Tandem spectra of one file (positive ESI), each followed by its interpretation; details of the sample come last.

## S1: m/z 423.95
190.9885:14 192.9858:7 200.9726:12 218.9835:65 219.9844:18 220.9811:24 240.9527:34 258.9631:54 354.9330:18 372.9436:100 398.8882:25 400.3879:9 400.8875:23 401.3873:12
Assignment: Likely inorganic or metal-containing ion. Estimated probability 0.80. Retention time: 0.6 min.

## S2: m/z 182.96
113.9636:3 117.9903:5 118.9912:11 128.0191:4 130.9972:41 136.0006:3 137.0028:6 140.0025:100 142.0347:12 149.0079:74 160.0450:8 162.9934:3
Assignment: Probably not a sample metabolite as such: iron adduct ion, FeC3H3N4O2+. A better scan would help confirm this. Estimated probability 0.86. Retention time: 0.6 min.

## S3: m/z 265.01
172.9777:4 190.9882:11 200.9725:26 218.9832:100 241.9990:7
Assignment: Likely inorganic or metal-containing ion. Estimated probability 0.80. Retention time: 0.6 min.
